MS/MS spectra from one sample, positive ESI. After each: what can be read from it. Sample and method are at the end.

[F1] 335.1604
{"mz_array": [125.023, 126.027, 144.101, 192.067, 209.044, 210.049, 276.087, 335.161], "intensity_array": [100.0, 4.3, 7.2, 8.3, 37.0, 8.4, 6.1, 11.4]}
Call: Peaks explained: 209.044 C10H9O5+, 192.067 C10H10NO3+, 125.023 C6H5O3+. Tentative composition C17H23N2O5+. Eluted at 3.0 min. Energy setting: 15.
Candidates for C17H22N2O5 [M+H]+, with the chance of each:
  C[N+](C)(C)CC(CC(=O)[O-])OC(=O)c1ccc(Cn2cccc2)o1 (in silico) 16%
  other 84%

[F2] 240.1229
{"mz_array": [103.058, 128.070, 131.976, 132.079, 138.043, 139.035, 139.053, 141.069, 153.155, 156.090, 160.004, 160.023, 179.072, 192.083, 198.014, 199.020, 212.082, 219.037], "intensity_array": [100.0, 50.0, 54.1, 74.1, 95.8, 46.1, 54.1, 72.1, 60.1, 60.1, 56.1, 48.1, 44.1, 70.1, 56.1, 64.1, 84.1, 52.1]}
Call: Tentative composition C12H18NO4+. Another ion of the same compound would help confirm this. Some main peaks are unassigned, so the spectrum may be mixed. Eluted at 3.0 min. Energy setting: 15.

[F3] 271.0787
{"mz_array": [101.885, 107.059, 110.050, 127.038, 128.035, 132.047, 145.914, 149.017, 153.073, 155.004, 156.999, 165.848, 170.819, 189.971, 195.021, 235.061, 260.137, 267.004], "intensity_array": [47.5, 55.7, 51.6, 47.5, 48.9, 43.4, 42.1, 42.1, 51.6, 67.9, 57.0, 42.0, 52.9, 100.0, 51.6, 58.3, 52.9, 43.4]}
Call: Tentative composition C15H12NO4+. What was isolated is the M+1 isotope of that ion. Eluted at 3.1 min. Energy setting: 15.

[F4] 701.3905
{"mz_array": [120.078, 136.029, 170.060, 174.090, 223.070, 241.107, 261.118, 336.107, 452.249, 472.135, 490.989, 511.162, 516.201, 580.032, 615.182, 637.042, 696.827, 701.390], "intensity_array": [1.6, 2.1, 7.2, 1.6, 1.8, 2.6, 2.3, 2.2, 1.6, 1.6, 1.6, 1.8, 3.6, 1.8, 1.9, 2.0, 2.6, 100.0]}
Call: Tentative formulas, best first: C38H52F3N4O5+ 0.19. Eluted at 3.6 min. Energy setting: 15.

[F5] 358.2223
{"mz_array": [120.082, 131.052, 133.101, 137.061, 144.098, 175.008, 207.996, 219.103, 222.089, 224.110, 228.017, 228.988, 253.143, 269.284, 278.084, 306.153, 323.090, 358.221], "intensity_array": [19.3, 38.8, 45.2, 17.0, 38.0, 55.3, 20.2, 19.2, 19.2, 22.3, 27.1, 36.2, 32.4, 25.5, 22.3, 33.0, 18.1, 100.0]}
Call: Low-mass fragments fit 133.101 C10H13+. Eluted at 3.7 min. Energy setting: 15.

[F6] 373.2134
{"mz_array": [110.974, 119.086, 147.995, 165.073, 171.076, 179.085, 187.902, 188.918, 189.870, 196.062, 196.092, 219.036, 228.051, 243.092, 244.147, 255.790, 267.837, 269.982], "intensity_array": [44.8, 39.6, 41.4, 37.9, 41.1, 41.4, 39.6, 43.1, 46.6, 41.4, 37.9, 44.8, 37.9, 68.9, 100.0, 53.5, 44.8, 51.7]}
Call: Low-mass fragments fit 119.086 C9H11+. The spectrum may be mixed. Eluted at 4.0 min. Energy setting: 15.

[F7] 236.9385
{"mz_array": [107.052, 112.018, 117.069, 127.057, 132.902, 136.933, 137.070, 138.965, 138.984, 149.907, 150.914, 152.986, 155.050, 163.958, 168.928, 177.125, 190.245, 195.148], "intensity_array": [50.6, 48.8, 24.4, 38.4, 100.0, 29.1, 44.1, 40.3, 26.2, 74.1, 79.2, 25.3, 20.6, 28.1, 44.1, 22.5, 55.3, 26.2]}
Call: Likely inorganic or metal-containing ion. A better scan would help confirm this. The spectrum may be mixed. Eluted at 5.2 min. Energy setting: 15.

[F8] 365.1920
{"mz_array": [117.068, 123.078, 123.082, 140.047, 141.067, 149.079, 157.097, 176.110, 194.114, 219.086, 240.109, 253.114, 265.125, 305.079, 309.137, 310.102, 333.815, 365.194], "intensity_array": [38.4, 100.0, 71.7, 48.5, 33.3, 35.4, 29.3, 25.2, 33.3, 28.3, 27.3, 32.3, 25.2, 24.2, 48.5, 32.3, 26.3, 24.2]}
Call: Low-mass fragments fit 123.082 C8H11O+. Eluted at 5.9 min. Energy setting: 15.

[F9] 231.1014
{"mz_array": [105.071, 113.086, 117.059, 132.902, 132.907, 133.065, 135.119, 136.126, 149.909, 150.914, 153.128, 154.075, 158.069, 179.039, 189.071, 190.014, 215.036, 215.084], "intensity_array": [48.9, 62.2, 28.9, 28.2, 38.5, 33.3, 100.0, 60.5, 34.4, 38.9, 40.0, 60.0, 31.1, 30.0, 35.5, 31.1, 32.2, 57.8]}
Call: Peaks explained: 133.065 C9H9O+, 105.071 C8H9+. Tentative composition C14H15O3+. Some main peaks are unassigned, so the spectrum may be mixed. Eluted at 6.6 min. Energy setting: 15.

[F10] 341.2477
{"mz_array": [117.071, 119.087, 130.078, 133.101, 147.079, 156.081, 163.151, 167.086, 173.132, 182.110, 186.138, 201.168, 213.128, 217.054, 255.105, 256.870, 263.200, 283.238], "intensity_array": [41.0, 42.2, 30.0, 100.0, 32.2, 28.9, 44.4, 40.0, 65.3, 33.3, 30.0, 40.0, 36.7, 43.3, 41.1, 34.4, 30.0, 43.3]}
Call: The ion is C23H33O2+. A better scan would help confirm this. Some main peaks are unassigned, so the spectrum may be mixed. Eluted at 7.1 min. Energy setting: 15.

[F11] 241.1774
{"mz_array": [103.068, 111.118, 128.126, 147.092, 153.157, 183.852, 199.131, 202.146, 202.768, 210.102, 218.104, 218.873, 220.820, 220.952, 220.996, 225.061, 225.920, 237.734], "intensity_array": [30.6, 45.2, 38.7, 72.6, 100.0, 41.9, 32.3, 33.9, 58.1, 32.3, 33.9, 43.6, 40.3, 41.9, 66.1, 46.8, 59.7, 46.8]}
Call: Losses from the precursor: C3H6 to 199.131. Eluted at 8.2 min. Energy setting: 15.

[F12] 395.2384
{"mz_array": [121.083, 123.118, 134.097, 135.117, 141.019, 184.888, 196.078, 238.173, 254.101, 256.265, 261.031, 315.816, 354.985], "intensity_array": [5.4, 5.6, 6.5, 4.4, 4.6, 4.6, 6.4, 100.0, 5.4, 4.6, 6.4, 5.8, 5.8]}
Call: Low-mass fragments fit 134.097 C9H12N+, 123.118 C9H15+. Eluted at 8.3 min. Energy setting: 15.

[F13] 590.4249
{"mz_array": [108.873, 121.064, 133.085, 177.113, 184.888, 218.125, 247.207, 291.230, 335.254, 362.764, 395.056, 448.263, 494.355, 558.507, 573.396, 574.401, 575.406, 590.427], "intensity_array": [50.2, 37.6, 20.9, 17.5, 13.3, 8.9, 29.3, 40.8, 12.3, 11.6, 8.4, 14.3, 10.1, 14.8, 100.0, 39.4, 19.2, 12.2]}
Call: Likely formula C31H56O9 ([M+NH4]+, ion C31H60NO9+). Eluted at 9.1 min. Energy setting: 15.
Candidates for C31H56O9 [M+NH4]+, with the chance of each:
  CCCCCCCCCc1ccc(OCCOCCOCCOCCOCCOCCOCCOCCO)cc1 48%
  other 52%

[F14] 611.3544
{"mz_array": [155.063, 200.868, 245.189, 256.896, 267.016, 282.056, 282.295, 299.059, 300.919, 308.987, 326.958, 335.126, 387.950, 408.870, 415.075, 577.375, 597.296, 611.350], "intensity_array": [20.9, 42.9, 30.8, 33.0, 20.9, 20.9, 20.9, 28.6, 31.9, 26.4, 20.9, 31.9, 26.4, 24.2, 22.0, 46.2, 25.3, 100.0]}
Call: Tentative composition C31H56KO9+. Another ion of the same compound would help confirm this. Eluted at 9.2 min. Energy setting: 15.

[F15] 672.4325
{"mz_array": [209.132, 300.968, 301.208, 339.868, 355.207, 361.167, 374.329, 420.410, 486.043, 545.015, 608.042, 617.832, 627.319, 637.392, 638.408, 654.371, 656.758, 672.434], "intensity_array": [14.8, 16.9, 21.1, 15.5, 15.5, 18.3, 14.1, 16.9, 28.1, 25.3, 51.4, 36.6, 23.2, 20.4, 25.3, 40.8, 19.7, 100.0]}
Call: Losses from the precursor: H2O + NH3 to 637.392. The spectrum may be mixed. Eluted at 10.3 min. Energy setting: 15.

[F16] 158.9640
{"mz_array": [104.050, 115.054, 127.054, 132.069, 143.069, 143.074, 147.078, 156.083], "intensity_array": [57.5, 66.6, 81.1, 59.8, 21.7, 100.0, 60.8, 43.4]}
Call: Unknown. Eluted at 10.8 min. Energy setting: 15.

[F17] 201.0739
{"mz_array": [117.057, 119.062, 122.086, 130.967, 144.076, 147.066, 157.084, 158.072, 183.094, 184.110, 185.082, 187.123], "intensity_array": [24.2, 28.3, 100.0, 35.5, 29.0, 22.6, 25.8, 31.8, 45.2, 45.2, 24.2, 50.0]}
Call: Low-mass fragments fit 144.076 C5H10N3O2+. The spectrum may be mixed. Eluted at 10.9 min. Energy setting: 15.

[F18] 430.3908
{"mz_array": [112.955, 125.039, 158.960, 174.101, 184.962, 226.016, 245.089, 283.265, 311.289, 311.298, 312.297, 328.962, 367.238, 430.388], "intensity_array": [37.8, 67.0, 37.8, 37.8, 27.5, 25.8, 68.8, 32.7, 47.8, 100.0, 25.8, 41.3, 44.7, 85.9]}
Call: Tentative composition C25H52NO4+. The call may need more than this one scan. Some main peaks are unassigned, so the spectrum may be mixed. The spectrum may be mixed. Eluted at 10.9 min. Energy setting: 15.

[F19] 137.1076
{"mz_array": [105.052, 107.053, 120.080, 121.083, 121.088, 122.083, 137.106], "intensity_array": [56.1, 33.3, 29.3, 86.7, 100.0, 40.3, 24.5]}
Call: The ion is C8H13N2+. The spectrum may be mixed. Eluted at 11.0 min. Energy setting: 15.

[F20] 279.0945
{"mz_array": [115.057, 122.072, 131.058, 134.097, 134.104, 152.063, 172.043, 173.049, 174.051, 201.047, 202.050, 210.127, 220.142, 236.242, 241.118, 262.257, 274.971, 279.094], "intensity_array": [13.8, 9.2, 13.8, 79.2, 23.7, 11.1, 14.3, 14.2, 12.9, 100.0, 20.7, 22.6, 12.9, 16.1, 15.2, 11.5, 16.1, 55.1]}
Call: [M+H]+ of C18H15OP; best candidate, uncertain: Triphenylphosphine oxide, O=P(c1ccccc1)(c1ccccc1)c1ccccc1. Some main peaks are unassigned, so the spectrum may be mixed. Eluted at 11.9 min. Energy setting: 15.

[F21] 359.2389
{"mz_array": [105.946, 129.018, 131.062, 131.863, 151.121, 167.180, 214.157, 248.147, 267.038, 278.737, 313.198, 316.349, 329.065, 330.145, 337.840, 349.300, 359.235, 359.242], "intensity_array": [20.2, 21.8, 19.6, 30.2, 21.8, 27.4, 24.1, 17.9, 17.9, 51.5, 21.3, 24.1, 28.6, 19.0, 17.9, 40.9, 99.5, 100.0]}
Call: Losses from the precursor: C2H6O to 313.198. Low-mass fragments fit 167.180 C12H23+. Eluted at 12.4 min. Energy setting: 15.

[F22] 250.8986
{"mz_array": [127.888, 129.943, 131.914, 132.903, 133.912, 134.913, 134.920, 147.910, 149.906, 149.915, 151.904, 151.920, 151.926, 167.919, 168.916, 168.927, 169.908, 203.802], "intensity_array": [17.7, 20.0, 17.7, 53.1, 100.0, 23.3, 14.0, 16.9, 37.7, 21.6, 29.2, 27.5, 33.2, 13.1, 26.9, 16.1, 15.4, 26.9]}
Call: Likely inorganic or metal-containing ion. A better scan would help confirm this. The spectrum may be mixed. Eluted at 14.9 min. Energy setting: 15.

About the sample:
Instrument: Waters SYNAPT G2-S
